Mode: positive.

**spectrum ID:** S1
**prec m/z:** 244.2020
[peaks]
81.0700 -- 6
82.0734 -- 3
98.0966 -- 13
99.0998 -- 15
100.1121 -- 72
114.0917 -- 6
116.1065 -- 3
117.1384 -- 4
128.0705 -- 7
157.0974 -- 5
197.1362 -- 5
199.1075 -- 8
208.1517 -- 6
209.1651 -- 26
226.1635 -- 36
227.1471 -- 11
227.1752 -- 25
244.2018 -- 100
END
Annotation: Ion C12H26N3O2+, likely [M+H]+ of C12H25N3O2; structure open. Elutes at 70 s.
Chance of each structure for C12H25N3O2 [M+H]+: N'-(6-aminohexyl)hexanediamide, NCCCCCCNC(=O)CCCCC(N)=O, p=0.52 | something else, p=0.48
Peak assignments: 244.2018 = C12H26N3O2+ (precursor) | 227.1752 = C12H23N2O2+ (NH3 lost) | 209.1651 = C12H21N2O+ (H2O + NH3 lost) | 157.0974 = C7H13N2O2+ (C5H13N lost) | 128.0705 = C6H10NO2+ | 117.1384 = C6H17N2+ | 116.1065 = C6H14NO+ | 114.0917 = C6H12NO+ | 100.1121 = C6H14N+ | 98.0966 = C6H12N+ | 81.0700 = C6H9+

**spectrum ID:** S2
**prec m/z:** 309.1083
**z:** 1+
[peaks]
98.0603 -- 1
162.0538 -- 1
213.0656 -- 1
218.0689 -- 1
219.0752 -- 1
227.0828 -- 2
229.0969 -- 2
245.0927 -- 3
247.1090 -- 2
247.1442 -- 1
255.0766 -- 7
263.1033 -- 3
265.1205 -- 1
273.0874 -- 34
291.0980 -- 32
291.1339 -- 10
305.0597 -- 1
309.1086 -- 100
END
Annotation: Ion C14H17N2O6+, likely [M+H]+ of C14H16N2O6; structure open. Elutes at 86 s.
Peak assignments: 309.1086 = C14H17N2O6+ (precursor) | 291.0980 = C14H15N2O5+ (H2O lost) | 273.0874 = C14H13N2O4+ (2 H2O lost) | 263.1033 = C13H15N2O4+ (CH2O2 lost) | 255.0766 = C14H11N2O3+ (3 H2O lost) | 245.0927 = C13H13N2O3+ (CH2O2 + H2O lost) | 229.0969 = C13H13N2O2+ (CH4O4 lost) | 213.0656 = C12H9N2O2+ (C2H8O4 lost)

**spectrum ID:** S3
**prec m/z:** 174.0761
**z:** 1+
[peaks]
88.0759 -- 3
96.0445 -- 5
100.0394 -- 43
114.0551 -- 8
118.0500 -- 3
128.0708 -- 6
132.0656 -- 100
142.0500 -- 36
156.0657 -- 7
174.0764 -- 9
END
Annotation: Ion C7H12NO4+, likely [M+H]+ of C7H11NO4; structure open. Elutes at 94 s.
Peak assignments: 174.0764 = C7H12NO4+ (precursor) | 156.0657 = C7H10NO3+ (H2O lost) | 142.0500 = C6H8NO3+ (CH4O lost) | 132.0656 = C5H10NO3+ (C2H2O lost) | 128.0708 = C6H10NO2+ (CH2O2 lost) | 114.0551 = C5H8NO2+ (C2H4O2 lost) | 100.0394 = C4H6NO2+ (C3H6O2 lost) | 96.0445 = C5H6NO+ (C2H6O3 lost)

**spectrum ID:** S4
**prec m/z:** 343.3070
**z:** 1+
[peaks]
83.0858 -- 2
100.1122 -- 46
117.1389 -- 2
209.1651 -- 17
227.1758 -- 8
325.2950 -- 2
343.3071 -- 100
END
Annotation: Tentatively N,N'-bis(6-aminohexyl)hexanediamide, NCCCCCCNC(=O)CCCCC(=O)NCCCCCCN (C18H38N4O2, [M+H]+). Elutes at 99 s.
Chance of each structure for C18H38N4O2 [M+H]+: N,N'-bis(6-aminohexyl)hexanediamide, NCCCCCCNC(=O)CCCCC(=O)NCCCCCCN, p=0.58 | something else, p=0.42
Peak assignments: 343.3071 = C18H39N4O2+ (precursor) | 227.1758 = C12H23N2O2+ | 100.1122 = C6H14N+ | 83.0858 = C6H11+

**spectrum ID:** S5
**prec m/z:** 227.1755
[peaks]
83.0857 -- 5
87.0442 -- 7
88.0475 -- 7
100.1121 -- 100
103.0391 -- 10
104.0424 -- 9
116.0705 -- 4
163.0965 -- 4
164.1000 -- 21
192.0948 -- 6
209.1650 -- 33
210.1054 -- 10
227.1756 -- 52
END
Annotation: Ion C12H23N2O2+, likely [M+H]+ of C12H22N2O2; structure open. Elutes at 113 s.
Peak assignments: 227.1756 = C12H23N2O2+ (precursor) | 209.1650 = C12H21N2O+ (H2O lost) | 116.0705 = C5H10NO2+ | 100.1121 = C6H14N+ | 87.0442 = C4H7O2+ | 83.0857 = C6H11+

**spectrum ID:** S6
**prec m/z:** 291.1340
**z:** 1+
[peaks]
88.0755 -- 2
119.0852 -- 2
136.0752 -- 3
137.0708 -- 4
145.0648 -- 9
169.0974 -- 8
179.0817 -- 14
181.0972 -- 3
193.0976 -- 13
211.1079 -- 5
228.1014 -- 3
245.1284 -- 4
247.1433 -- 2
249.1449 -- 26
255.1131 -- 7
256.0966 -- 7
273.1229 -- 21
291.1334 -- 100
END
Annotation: Ion C15H19N2O4+, likely [M+H]+ of C15H18N2O4; structure open. Elutes at 115 s.
Peak assignments: 291.1334 = C15H19N2O4+ (precursor) | 273.1229 = C15H17N2O3+ (H2O lost) | 256.0966 = C15H14NO3+ (H2O + NH3 lost) | 255.1131 = C15H15N2O2+ (2 H2O lost) | 245.1284 = C14H17N2O2+ (CH2O2 lost) | 228.1014 = C14H14NO2+ (CH5NO2 lost) | 211.1079 = C10H15N2O3+ (C5H4O lost) | 193.0976 = C10H13N2O2+ (C5H6O2 lost) | 181.0972 = C9H13N2O2+ | 179.0817 = C9H11N2O2+ | 169.0974 = C8H13N2O2+ | 145.0648 = C10H9O+ | 137.0708 = C7H9N2O+ | 136.0752 = C8H10NO+ | 119.0852 = C9H11+ | 88.0755 = C4H10NO+

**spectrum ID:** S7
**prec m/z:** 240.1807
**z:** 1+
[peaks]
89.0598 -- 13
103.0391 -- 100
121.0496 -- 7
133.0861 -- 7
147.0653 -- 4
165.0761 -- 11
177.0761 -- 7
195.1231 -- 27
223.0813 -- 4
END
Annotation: Ion C10H26NO5+, likely [M+NH4]+ of C10H22O5; structure open. Elutes at 117 s.
Peak assignments: 195.1231 = C8H19O5+ (C2H7N lost) | 121.0496 = C4H9O4+ | 103.0391 = C4H7O3+ | 89.0598 = C4H9O2+

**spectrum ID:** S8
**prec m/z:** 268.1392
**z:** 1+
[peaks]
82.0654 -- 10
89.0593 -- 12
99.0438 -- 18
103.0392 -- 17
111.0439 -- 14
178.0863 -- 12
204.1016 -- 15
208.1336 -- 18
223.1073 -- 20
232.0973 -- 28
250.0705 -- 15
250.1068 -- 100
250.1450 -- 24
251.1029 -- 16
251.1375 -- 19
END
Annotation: Ion formula probably C10H22NO7+. The call may need more than this one scan. Elutes at 117 s.

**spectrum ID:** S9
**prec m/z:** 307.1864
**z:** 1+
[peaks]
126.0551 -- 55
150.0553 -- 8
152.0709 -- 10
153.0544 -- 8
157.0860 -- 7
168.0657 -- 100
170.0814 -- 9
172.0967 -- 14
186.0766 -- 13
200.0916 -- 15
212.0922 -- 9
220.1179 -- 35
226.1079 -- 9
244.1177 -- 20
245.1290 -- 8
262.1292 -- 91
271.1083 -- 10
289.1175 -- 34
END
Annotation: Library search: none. Formula: undetermined. Neutral losses: C2H7N to 262.1292. By mass alone: 172.0967 C8H14NO3+, 157.0860 C8H13O3+. Elutes at 128 s.

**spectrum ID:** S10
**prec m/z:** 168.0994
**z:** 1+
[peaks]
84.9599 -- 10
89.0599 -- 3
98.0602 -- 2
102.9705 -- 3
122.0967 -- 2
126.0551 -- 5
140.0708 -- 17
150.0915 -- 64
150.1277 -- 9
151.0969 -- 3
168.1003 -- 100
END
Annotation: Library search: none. Formula: undetermined. By mass alone: 89.0599 C4H9O2+. Elutes at 131 s.

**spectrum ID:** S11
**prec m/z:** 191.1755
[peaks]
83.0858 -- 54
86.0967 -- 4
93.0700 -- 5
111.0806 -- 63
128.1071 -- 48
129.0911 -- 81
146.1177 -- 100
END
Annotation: Ion formula probably C9H23N2O2+. The call may need more than this one scan. Elutes at 131 s.
Chance of each structure for C9H19NO2 [M+NH4]+: N-(5-hydroxypentyl)butanamide, CCCC(=O)NCCCCCO, p=0.30 | something else, p=0.70
Peak assignments: 146.1177 = C7H16NO2+ (C2H7N lost) | 128.1071 = C7H14NO+ (C2H9NO lost) | 93.0700 = C7H9+ (C2H14N2O2 lost) | 86.0967 = C5H12N+ | 83.0858 = C6H11+

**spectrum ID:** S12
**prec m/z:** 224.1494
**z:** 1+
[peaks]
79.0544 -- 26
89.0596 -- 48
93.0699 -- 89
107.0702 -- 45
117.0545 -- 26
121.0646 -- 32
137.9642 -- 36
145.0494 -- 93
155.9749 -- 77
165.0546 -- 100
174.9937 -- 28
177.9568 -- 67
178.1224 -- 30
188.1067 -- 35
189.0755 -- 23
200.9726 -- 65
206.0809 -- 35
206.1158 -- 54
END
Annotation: Ion formula probably C9H22NO5+. This ion alone may not settle the call. Elutes at 132 s.

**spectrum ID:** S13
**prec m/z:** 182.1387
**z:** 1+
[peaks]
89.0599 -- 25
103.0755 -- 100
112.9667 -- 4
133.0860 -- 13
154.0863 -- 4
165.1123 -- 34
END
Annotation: Likely Triethylene glycol monomethyl ether, COCCOCCOCCO (C7H16O4, [M+NH4]+). Likely class: Organooxygen compounds. Elutes at 134 s.
Chance of each structure for C7H16O4 [M+NH4]+: Triethylene glycol monomethyl ether, COCCOCCOCCO, p=0.80 | something else, p=0.20
Peak assignments: 165.1123 = C7H17O4+ (NH3 lost) | 133.0860 = C6H13O3+ (CH7NO lost) | 103.0755 = C5H11O2+ from *CCOCCOC | 89.0599 = C4H9O2+ (C3H11NO2 lost)

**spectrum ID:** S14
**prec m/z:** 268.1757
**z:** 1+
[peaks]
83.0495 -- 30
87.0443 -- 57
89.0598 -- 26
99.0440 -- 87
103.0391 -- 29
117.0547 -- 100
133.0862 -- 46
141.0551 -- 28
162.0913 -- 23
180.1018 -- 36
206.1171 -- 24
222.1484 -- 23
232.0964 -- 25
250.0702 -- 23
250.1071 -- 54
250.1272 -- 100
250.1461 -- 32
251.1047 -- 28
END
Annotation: Ion formula probably C11H26NO6+. This scan alone may not settle the call. Elutes at 135 s.
Peak assignments: 180.1018 = C10H14NO2+ (CH12O4 lost) | 141.0551 = C7H9O3+ | 133.0862 = C6H13O3+ | 117.0547 = C5H9O3+ | 103.0391 = C4H7O3+ | 99.0440 = C5H7O2+ | 89.0598 = C4H9O2+ | 87.0443 = C4H7O2+ | 83.0495 = C5H7O+

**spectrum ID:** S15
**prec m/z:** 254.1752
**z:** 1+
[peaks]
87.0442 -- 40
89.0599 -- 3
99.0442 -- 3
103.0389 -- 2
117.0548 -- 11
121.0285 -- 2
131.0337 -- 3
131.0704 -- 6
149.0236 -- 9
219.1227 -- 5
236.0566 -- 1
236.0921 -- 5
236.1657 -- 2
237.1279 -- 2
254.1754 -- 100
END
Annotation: Ion formula probably C14H24NO3+. Elutes at 140 s.
Peak assignments: 254.1754 = C14H24NO3+ (precursor) | 236.1657 = C14H22NO2+ (H2O lost) | 131.0704 = C6H11O3+ | 121.0285 = C7H5O2+ | 117.0548 = C5H9O3+ | 103.0389 = C4H7O3+ | 99.0442 = C5H7O2+ | 87.0442 = C4H7O2+

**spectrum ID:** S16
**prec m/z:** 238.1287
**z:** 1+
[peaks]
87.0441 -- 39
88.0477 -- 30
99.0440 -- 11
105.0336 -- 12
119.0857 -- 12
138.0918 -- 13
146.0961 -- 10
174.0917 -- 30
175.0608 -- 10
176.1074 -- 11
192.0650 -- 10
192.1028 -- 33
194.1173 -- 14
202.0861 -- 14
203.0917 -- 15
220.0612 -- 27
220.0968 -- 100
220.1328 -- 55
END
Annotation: The ion is C9H20NO6+. This scan alone may not settle the call. Elutes at 142 s.

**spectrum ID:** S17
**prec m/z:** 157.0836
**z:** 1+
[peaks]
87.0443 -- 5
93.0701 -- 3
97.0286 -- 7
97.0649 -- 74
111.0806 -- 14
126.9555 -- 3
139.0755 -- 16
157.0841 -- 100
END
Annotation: Tentatively 2-(2-Ethoxyethoxy)ethanol, CCOCCOCCO (C6H14O3, [M+Na]+). Likely class: Organooxygen compounds. This ion alone may not settle the call. Elutes at 143 s.
Peak assignments: 157.0841 = C6H14NaO3+ (precursor) | 97.0649 = C6H9O+ (H5NaO2 lost) | 87.0443 = C4H7O2+ (C2H7NaO lost)

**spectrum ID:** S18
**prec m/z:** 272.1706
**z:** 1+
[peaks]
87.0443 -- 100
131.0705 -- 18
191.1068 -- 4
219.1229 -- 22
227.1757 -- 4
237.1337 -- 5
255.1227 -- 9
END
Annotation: Ion C10H26NO7+, likely [M+NH4]+ of C10H22O7; structure open. Elutes at 144 s.
Peak assignments: 237.1337 = C10H21O6+ (H2O + NH3 lost) | 219.1229 = C10H19O5+ (2 H2O + NH3 lost) | 131.0705 = C6H11O3+ | 87.0443 = C4H7O2+

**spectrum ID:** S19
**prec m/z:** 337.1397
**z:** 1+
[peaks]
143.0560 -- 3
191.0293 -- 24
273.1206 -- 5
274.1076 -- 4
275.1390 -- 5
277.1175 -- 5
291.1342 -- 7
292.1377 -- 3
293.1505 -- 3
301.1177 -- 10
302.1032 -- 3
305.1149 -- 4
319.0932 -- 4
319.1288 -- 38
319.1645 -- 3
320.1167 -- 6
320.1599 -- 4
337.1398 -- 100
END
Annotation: Ion C16H21N2O6+, likely [M+H]+ of C16H20N2O6; structure open. Elutes at 145 s.
Peak assignments: 337.1398 = C16H21N2O6+ (precursor) | 319.1288 = C16H19N2O5+ (H2O lost) | 302.1032 = C16H16NO5+ (H2O + NH3 lost) | 301.1177 = C16H17N2O4+ (2 H2O lost) | 293.1505 = C15H21N2O4+ (CO2 lost) | 291.1342 = C15H19N2O4+ (CH2O2 lost) | 275.1390 = C15H19N2O3+ (CH2O3 lost) | 274.1076 = C15H16NO4+ (CH5NO2 lost) | 273.1206 = C12H19NO6+• | 191.0293 = C5H7N2O6+

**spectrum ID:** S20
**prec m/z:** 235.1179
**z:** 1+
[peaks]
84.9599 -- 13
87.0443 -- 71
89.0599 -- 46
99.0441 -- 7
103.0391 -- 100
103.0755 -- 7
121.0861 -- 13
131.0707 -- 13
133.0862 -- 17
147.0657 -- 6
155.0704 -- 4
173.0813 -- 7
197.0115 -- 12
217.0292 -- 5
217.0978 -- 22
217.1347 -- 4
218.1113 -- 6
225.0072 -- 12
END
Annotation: Ion C10H19O6+, likely [M+H]+ of C10H18O6; structure open. Elutes at 145 s.
Peak assignments: 173.0813 = C8H13O4+ (C2H6O2 lost) | 155.0704 = C8H11O3+ (C2H8O3 lost) | 147.0657 = C6H11O4+ (C4H8O2 lost) | 133.0862 = C6H13O3+ | 131.0707 = C6H11O3+ | 121.0861 = C5H13O3+ | 103.0755 = C5H11O2+ | 103.0391 = C4H7O3+ | 99.0441 = C5H7O2+ | 89.0599 = C4H9O2+ | 87.0443 = C4H7O2+

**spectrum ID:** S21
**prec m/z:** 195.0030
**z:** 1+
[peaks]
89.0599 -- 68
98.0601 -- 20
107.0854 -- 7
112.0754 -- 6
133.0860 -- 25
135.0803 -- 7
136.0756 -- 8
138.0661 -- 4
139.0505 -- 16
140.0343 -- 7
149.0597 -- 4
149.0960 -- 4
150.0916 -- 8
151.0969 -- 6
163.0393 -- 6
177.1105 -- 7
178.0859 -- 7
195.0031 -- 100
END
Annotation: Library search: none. Formula: undetermined. Elutes at 145 s.

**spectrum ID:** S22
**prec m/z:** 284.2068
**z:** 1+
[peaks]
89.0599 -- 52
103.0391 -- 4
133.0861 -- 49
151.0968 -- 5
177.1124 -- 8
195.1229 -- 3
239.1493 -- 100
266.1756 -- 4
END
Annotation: Tentatively 3,6,9,12,15-Pentaoxaheptadecan-1-ol, CCOCCOCCOCCOCCOCCO (C12H26O6, [M+NH4]+). Likely class: Organooxygen compounds. Elutes at 152 s.
Chance of each structure for C12H26O6 [M+NH4]+: 3,6,9,12,15-Pentaoxaheptadecan-1-ol, CCOCCOCCOCCOCCOCCO, p=0.54 | something else, p=0.46
Peak assignments: 239.1493 = C10H23O6+ (C2H7N lost) | 151.0968 = C6H15O4+ | 133.0861 = C6H13O3+ | 89.0599 = C4H9O2+

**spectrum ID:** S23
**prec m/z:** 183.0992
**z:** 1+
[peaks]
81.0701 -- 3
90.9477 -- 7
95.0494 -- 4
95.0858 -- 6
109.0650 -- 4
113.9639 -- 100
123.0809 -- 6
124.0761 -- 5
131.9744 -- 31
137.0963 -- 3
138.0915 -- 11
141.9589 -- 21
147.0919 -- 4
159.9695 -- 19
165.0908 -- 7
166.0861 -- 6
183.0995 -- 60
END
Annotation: Ion formula probably C6H11N6O+. The call may need more than this one scan. Much of the strong signal is not assigned to this ion. Elutes at 153 s.

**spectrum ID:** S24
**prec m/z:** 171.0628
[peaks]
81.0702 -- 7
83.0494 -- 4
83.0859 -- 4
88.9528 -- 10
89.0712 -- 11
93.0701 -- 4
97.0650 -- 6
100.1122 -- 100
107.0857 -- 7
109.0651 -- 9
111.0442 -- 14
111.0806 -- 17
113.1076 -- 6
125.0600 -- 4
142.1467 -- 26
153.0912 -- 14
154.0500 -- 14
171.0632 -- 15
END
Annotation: Ion formula probably C6H12NaO4+. The call may need more than this one scan. Much of the strong signal is not assigned to this ion. Elutes at 155 s.

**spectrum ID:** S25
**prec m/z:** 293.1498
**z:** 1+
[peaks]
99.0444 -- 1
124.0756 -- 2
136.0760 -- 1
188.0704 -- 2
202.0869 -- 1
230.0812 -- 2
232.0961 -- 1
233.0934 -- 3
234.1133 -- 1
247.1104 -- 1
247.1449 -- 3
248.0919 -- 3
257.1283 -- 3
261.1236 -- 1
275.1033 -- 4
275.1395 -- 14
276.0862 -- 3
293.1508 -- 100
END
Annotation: Tentatively Epiderstatin, CC1CC(C)C(O)=NC1=CC(=O)CC1CC(=O)N=C(O)C1 (C15H20N2O4, [M+H]+). Elutes at 158 s.
Chance of each structure for C15H20N2O4 [M+H]+: Epiderstatin, CC1CC(C)C(O)=NC1=CC(=O)CC1CC(=O)N=C(O)C1, p=0.64 | COC1=C(C)C(=O)C2=C(C1=O)C1CN(C)CC(C2O)N1C, p=0.05 | something else, p=0.31
Peak assignments: 293.1508 = C15H21N2O4+ (precursor) | 275.1395 = C15H19N2O3+ (H2O lost) | 261.1236 = C14H17N2O3+ (CH4O lost) | 257.1283 = C15H17N2O2+ (2 H2O lost) | 248.0919 = C13H14NO4+ (C2H7N lost) | 247.1449 = C14H19N2O2+ (CH2O2 lost) | 234.1133 = C13H16NO3+ (C2H5NO lost) | 232.0961 = C13H14NO3+ (C2H7NO lost) | 230.0812 = C13H12NO3+ (C2H9NO lost) | 202.0869 = C12H12NO2+ (C3H9NO2 lost) | 188.0704 = C11H10NO2+ | 136.0760 = C8H10NO+ | 124.0756 = C7H10NO+ | 99.0444 = C5H7O2+

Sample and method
Acquired on: Q Exactive
Sample metadata: run type: blank
Data set: Moorea2021 Diel PearlJam Recharge
Keywords: Coral reefs, DOM
